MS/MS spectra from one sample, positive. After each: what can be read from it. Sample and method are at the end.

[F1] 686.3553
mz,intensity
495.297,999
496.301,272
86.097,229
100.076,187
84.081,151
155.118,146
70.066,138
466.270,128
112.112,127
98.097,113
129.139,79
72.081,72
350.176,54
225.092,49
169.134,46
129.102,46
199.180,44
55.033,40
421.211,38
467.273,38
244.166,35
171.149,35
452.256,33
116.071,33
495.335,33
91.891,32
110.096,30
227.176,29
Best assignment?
Low-mass fragments fit 155.118 C8H15N2O+, 129.139 C7H17N2+, 112.112 C7H14N+, 100.076 C5H10NO+, 98.097 C6H12N+, 86.097 C5H12N+, 84.081 C5H10N+, 72.081 C4H10N+, 70.066 C4H8N+. Often a marker: 86.097 (leucine or isoleucine immonium), 84.081 (lysine or pipecolate immonium); isomers are possible. Observed at 2.3 min.

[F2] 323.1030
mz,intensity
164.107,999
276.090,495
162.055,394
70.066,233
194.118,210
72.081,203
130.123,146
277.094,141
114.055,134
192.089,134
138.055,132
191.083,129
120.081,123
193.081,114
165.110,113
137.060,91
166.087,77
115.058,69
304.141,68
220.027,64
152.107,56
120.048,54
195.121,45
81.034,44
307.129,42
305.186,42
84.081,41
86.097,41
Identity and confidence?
Low-mass fragments fit 166.087 C9H12NO2+, 138.055 C7H8NO2+, 137.060 C8H9O2+, 130.123 C7H16NO+, 120.081 C8H10N+, 114.055 C5H8NO2+, 72.081 C4H10N+, 70.066 C4H8N+. Often a marker: 70.066 (proline immonium); isomers are possible. Observed at 2.3 min.

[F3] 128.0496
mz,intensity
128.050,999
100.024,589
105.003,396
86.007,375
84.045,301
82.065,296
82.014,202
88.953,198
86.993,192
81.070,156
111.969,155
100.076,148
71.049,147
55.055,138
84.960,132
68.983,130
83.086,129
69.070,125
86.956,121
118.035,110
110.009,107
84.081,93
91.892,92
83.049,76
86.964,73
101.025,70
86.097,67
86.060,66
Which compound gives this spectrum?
Best ion formula, uncertain: C9H6N+. This ion alone may not settle the call. Some main peaks are unassigned, so the spectrum may be mixed. Observed at 2.3 min.

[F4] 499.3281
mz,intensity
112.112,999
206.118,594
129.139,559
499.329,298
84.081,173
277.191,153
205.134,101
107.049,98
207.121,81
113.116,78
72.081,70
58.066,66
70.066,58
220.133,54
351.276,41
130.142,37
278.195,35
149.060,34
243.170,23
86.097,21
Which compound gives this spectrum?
Tentatively O=C(CCc1ccccc1O)NCCCNCCCCNCCCNC(=O)CCc1ccccc1O or a related isomer (C28H42N4O4, [M+H]+). Class: Phenols. (p = 0.51). Observed at 2.3 min.
Chance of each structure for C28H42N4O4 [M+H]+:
O=C(CCc1ccccc1O)NCCCNCCCCNCCCNC(=O)CCc1ccccc1O, p=17%
NCCCNCCCCN(CCCNC(=O)CCc1ccc(O)cc1)C(=O)CCc1ccc(O)cc1 (in silico), p=7%
O=C(CCc1ccc(O)cc1)NCCCNCCCCNCCCNC(=O)CCc1ccc(O)cc1, p=4%
not listed, p=72%
Peak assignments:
58.066 C3H8N+
70.066 C4H8N+
72.081 C4H10N+
84.081 C5H10N+
107.049 C7H7O+
112.112 C7H14N+
129.139 C7H17N2+
205.134 C12H17N2O+
206.118 C12H16NO2+
220.133 C13H18NO2+
277.191 C16H25N2O2+
351.276 C19H35N4O2+
499.329 C28H43N4O4+ (precursor)

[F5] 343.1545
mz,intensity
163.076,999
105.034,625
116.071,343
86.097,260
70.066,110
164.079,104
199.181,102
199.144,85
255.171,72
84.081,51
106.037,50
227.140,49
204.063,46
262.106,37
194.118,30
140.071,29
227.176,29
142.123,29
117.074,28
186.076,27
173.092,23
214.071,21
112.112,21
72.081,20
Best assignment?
Low-mass fragments fit 116.071 C5H10NO2+, 86.097 C5H12N+, 84.081 C5H10N+, 70.066 C4H8N+. Often a marker: 86.097 (leucine or isoleucine immonium); isomers are possible. Observed at 2.3 min.

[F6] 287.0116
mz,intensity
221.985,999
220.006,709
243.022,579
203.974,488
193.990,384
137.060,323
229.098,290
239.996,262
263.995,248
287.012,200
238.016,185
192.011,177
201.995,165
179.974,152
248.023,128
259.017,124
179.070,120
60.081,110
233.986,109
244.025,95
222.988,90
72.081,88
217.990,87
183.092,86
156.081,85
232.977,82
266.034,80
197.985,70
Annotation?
Likely metal adduct ion. (p = 0.53). Observed at 2.3 min.

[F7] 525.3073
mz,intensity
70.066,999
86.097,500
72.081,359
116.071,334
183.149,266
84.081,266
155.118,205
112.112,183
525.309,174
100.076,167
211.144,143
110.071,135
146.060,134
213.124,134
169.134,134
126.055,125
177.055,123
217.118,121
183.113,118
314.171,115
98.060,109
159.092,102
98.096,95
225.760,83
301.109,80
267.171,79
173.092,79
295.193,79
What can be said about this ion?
C29H41N4O5+; most likely C29H40N4O5 as [M+H]+. No structure assigned. This scan alone may not settle the call. (p = 0.82). Observed at 2.3 min.
Chance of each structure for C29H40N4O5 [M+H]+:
COc1cc(C=CC(=O)N(CCCNCCCCNCCCN)C(=O)C=Cc2ccc(O)cc2)ccc1O, p=13%
COc1cc(C=CC(=O)N2CCCCNCCCNC(c3ccc(O)cc3)CC(=O)NCCC2)ccc1O (in silico), p=7%
not listed, p=80%
Peak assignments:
70.066 C4H8N+
72.081 C4H10N+
84.081 C5H10N+
86.097 C5H12N+
98.060 C5H8NO+
98.096 C6H12N+
100.076 C5H10NO+
110.071 C5H8N3+
112.112 C7H14N+
116.071 C5H10NO2+
126.055 C6H8NO2+
146.060 C9H8NO+
155.118 C8H15N2O+
159.092 C10H11N2+
169.134 C9H17N2O+
173.092 C7H13N2O3+
177.055 C10H9O3+
183.113 C9H15N2O2+
183.149 C10H19N2O+
211.144 C11H19N2O2+
213.124 C10H17N2O3+
217.118 C9H17N2O4+
267.171 C14H23N2O3+
295.193 C18H23N4+
314.171 C14H24N3O5+
525.309 C29H41N4O5+ (precursor)

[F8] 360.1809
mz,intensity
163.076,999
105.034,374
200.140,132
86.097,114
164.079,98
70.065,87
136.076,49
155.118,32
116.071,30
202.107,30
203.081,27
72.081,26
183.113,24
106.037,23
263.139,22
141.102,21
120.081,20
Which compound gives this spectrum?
Tentatively Di(propylene glycol) dibenzoate, CC(COCC(C)OC(=O)c1ccccc1)OC(=O)c1ccccc1 (C20H22O5, [M+NH4]+). Class: Benzene and substituted derivatives. (p = 0.60). Observed at 2.3 min.
Chance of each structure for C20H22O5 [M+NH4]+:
Di(propylene glycol) dibenzoate, CC(COCC(C)OC(=O)c1ccccc1)OC(=O)c1ccccc1, p=60%
2-(2-benzoyloxypropoxy)propyl benzoate, CC(COC(=O)c1ccccc1)OCC(C)OC(=O)c1ccccc1, p=14%
2-(1-benzoyloxypropan-2-yloxy)propyl benzoate, CC(COC(=O)c1ccccc1)OC(C)COC(=O)c1ccccc1, p=6%
3-(3-benzoyloxypropoxy)propyl benzoate, O=C(OCCCOCCCOC(=O)c1ccccc1)c1ccccc1, p=4%
not listed, p=16%
Peak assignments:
105.034 C7H5O+
163.076 C10H11O2+

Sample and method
Sample origin: Mus musculus
MS platform: Q Exactive
Sample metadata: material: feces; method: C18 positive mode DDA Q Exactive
Title: Maternal Infant Mouse Antibiotics
